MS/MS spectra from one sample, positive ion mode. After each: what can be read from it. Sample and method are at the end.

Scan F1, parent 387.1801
119.050:100[C8H7O+] 267.127:52 233.114:14 228.145:13 285.101:12 251.122:11 131.070:11[C6H11O3+] 113.059:11[C6H9O2+] 91.053:9 229.142:8[C12H21O4+] 332.314:8 120.053:7 201.061:7 141.096:7
Interpretation: Best ion formula, uncertain: C22H27O6+. A better scan would help confirm this. RT = 5.3 min.
Structure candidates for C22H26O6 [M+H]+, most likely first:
0.27 Cc1ccc(C2OCC(C(O)C(O)C3COC(c4ccc(C)cc4)O3)O2)cc1
0.05 O=C(Cc1ccccc1)c1ccc2c(c1)OCCOCCOCCOCCO2
0.68 none of these

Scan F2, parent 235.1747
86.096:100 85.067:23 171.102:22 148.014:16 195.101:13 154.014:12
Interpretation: Fragments with one fitting formula: 86.096 C5H12N+. Often a marker: 86.096 (leucine or isoleucine immonium); isomers are possible. RT = 6.5 min

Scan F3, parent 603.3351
415.234:100[C21H35O8+] 227.128:59[C12H19O4+] 397.223:44[C21H33O7+] 416.234:28 585.323:27[C30H49O11+] 567.318:20[C30H47O10+] 189.109:15 586.348:11 97.102:11 171.102:8[C9H15O3+] 601.305:7 379.214:6[C21H31O6+] 568.323:6 549.302:5[C30H45O9+]
Interpretation: Best ion formula, uncertain: C30H51O12+. RT = 5.3 min

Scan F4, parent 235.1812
235.181:100[C14H23N2O+ (precursor)] 86.097:12[C5H12N+] 125.038:5 87.098:3 119.052:3 212.956:3 151.102:3 196.174:1
Interpretation: Ion C14H23N2O+, likely [M+H]+ of C14H22N2O; structure open. RT = 5.5 min

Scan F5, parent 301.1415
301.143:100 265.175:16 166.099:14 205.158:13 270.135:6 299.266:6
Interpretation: Best ion formula, uncertain: C16H22NaO4+. RT = 6.2 min

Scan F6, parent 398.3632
398.361:100[C24H48NO3+ (precursor)] 309.279:56[C20H37O2+] 310.280:15 127.110:3[C8H15O+] 296.286:3 169.104:2 105.069:2 221.116:2 325.271:2 364.725:2 90.091:2 394.249:2
Interpretation: Composition C24H48NO3+; not identified further. A better scan would help confirm this. RT = 6.3 min

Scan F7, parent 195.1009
167.071:100[C9H11O3+] 195.102:90[C11H15O3+ (precursor)] 93.037:15 168.080:10 149.066:10 121.069:9 169.166:4
Interpretation: Ion C11H15O3+, likely [M+H]+ of C11H14O3; structure open. RT = 5.2 min.
Structure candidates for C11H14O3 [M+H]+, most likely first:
0.12 6-ethyl-5-methoxy-2,3-dihydro-1,4-benzodioxine, CCc1ccc2c(c1OC)OCCO2
0.88 none of these

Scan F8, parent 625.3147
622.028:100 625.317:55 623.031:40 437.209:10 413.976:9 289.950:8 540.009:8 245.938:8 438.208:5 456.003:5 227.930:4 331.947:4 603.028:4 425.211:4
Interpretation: Best ion formula, uncertain: C30H50NaO12+. A better scan would help confirm this. Some main peaks are unassigned, so the spectrum may be mixed. RT = 5.3 min

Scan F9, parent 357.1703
237.113:100[C13H17O4+] 119.050:87[C8H7O+] 83.051:32 238.118:19 109.063:18 285.127:17[C21H17O+] 263.165:17 91.051:16 274.154:15[C17H22O3+•] 313.869:14 249.958:14 137.058:13 231.096:13 355.272:12
Interpretation: Best ion formula, uncertain: C21H25O5+. A better scan would help confirm this. RT = 5.5 min

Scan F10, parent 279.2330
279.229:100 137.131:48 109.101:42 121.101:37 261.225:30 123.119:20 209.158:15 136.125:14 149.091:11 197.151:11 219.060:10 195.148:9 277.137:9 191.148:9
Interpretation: Tentative formulas, best first: C18H31O2+, score 0.82. The first would be C18H30O2 as [M+H]+. Under C18H31O2+: assigned ions: 137.131 C10H17+, 121.101 C9H13+, 109.101 C8H13+. RT = 5.9 min

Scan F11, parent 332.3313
332.331:100[C23H42N+ (precursor)] 240.269:16[C16H34N+] 91.055:8[C7H7+] 241.271:3 92.058:1 232.074:1 274.119:1 209.008:1 274.965:1 261.162:1 289.088:1
Interpretation: Tentatively Benzyl-dimethyl-tetradecylammonium, CCCCCCCCCCCCCC[N+](C)(C)Cc1ccccc1 or a related isomer (C23H42N, [M]+). A better scan would help confirm this. RT = 6.2 min.
Structure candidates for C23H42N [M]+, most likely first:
0.58 Benzyl-dimethyl-tetradecylammonium, CCCCCCCCCCCCCC[N+](C)(C)Cc1ccccc1
0.03 benzyl-dodecyl-diethylazanium, CCCCCCCCCCCC[N+](CC)(CC)Cc1ccccc1
0.39 none of these

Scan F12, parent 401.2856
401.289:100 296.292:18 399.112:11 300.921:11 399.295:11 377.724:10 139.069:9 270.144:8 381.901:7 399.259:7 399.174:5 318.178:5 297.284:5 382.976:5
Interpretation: Best ion formula, uncertain: C20H42NaO6+. This ion alone may not settle the call. RT = 5.9 min

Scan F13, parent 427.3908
324.326:100[C21H42NO+] 427.389:17[C25H51N2O3+ (precursor)] 325.329:14 326.332:5 385.178:4
Interpretation: Tentatively carboxymethyl-dimethyl-[3-(octadecanoylamino)propyl]azanium, CCCCCCCCCCCCCCCCCC(=O)NCCC[N+](C)(C)CC(=O)[O-] or a related isomer (C25H50N2O3, [M+H]+). A better scan would help confirm this. RT = 6.4 min.
Structure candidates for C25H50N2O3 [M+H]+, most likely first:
0.55 carboxymethyl-dimethyl-[3-(octadecanoylamino)propyl]azanium, CCCCCCCCCCCCCCCCCC(=O)NCCC[N+](C)(C)CC(=O)[O-]
0.04 CC(C)CCCCCCCCCCCCCCC(=O)NCCC[N+](C)(C)CC(=O)[O-]
0.41 none of these

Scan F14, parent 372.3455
283.263:100[C18H35O2+] 372.346:91[C22H46NO3+ (precursor)] 284.269:17 369.162:6 354.328:5 334.991:4 123.115:4 370.163:3 356.316:3
Interpretation: Best ion formula, uncertain: C22H46NO3+. RT = 6.1 min

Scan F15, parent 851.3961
437.193:100 808.008:17 438.192:13[C31H27NaO+•] 364.098:5 379.005:4 177.107:4 474.242:4 119.085:4 439.203:4 267.070:4 355.118:3 388.986:3 374.155:3 228.915:3
Interpretation: Best ion formula, uncertain: C48H60NaO12+. RT = 5.3 min

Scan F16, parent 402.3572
283.264:100[C18H35O2+] 402.359:88[C23H48NO4+ (precursor)] 284.269:20 320.289:11 303.302:4 369.225:4 107.054:4 153.101:4 321.289:3 323.218:3 400.271:3
Interpretation: Best ion formula, uncertain: C23H48NO4+. A better scan would help confirm this. RT = 6.0 min

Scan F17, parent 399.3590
296.293:100[C19H38NO+] 399.358:25[C23H47N2O3+ (precursor)] 297.295:17
Interpretation: [M+H]+ of C23H46N2O3; probably pendecamaine, CCCCCCCCCCCCCCCC(=O)NCCC[N+](C)(C)CC(=O)[O-] or a near isomer. Likely class: Carboxylic acids and derivatives. RT = 5.8 min.
Structure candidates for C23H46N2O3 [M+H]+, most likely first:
0.79 pendecamaine, CCCCCCCCCCCCCCCC(=O)NCCC[N+](C)(C)CC(=O)[O-]
0.21 none of these

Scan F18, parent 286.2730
268.265:100[C17H34NO+] 269.271:31 286.277:19[C17H36NO2+ (precursor)] 238.252:13[C16H32N+] 227.144:11 270.263:9 195.172:8 251.227:8 233.223:8 81.961:7 226.050:7 269.242:6 167.091:6 251.268:5
Interpretation: Ion C17H36NO2+, likely [M+H]+ of C17H35NO2; structure open. A better scan would help confirm this. RT = 5.2 min

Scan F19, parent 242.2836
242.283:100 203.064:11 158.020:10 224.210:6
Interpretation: Composition C16H36N+; not identified further. RT = 5.9 min

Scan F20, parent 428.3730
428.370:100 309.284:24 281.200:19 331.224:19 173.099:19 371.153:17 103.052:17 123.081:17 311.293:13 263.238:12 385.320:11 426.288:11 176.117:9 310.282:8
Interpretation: Best ion formula, uncertain: C25H50NO4+. RT = 6.1 min

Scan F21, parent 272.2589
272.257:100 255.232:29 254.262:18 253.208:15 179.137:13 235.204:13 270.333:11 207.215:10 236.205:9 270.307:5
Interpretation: Best ion formula, uncertain: C16H34NO2+. RT = 6.1 min

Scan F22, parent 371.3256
268.264:100[C17H34NO+] 269.265:21 371.327:20[C21H43N2O3+ (precursor)]
Interpretation: Best ion formula, uncertain: C21H43N2O3+. RT = 5.3 min

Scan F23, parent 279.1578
149.023:100[C8H5O3+] 205.087:40[C12H13O3+] 150.029:16 121.025:6 223.089:5 275.150:5 243.207:4 233.123:3 176.978:3
Interpretation: Tentatively Dibutyl phthalate, CCCCOC(=O)c1ccccc1C(=O)OCCCC or a related isomer (C16H22O4, [M+H]+). Likely class: Benzene and substituted derivatives. A better scan would help confirm this. RT = 6.3 min.
Structure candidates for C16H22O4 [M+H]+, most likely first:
0.42 Dibutyl phthalate, CCCCOC(=O)c1ccccc1C(=O)OCCCC
0.15 Butyl isobutyl phthalate, CCCCOC(=O)c1ccccc1C(=O)OCC(C)C
0.03 Octyl hydrogen phthalate, CCCCCCCCOC(=O)c1ccccc1C(=O)O
0.40 none of these

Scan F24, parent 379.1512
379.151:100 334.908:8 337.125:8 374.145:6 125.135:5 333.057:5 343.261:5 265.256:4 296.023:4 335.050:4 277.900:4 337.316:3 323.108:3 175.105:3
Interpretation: Best ion formula, uncertain: C21H24NaO5+. This ion alone may not settle the call. RT = 5.5 min

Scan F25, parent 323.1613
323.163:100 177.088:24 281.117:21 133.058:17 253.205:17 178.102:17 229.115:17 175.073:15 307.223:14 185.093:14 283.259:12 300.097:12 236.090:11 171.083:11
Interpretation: Best ion formula, uncertain: C21H23O3+. A better scan would help confirm this. Some main peaks are unassigned, so the spectrum may be mixed. RT = 5.3 min

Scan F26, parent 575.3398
227.126:100[C12H19O4+] 245.141:86 415.227:84 557.330:82[C29H49O10+] 387.242:80 369.225:71[C20H33O6+] 189.113:49[C9H17O4+] 388.248:43 558.337:38 417.250:22[C21H37O8+] 125.099:22 153.089:18 204.029:18 228.135:18
Interpretation: Ion C29H51O11+, likely [M+H]+ of C29H50O11; structure open. A better scan would help confirm this. RT = 5.2 min

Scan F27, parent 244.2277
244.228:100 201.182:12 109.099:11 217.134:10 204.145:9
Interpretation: Composition C14H30NO2+; not identified further. A better scan would help confirm this. RT = 5.4 min

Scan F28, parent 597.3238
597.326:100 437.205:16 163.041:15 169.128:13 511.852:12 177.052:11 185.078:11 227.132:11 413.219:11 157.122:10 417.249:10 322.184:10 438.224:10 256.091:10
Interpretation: Best ion formula, uncertain: C29H50NaO11+. A better scan would help confirm this. RT = 5.2 min

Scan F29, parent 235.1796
235.180:100[C14H23N2O+ (precursor)] 86.095:20[C5H12N+] 193.114:3 203.997:2 212.956:1
Interpretation: Ion C14H23N2O+, likely [M+H]+ of C14H22N2O; structure open. RT = 6.2 min

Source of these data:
Organism or sample type: Homo sapiens
Acquired on: maXis
Study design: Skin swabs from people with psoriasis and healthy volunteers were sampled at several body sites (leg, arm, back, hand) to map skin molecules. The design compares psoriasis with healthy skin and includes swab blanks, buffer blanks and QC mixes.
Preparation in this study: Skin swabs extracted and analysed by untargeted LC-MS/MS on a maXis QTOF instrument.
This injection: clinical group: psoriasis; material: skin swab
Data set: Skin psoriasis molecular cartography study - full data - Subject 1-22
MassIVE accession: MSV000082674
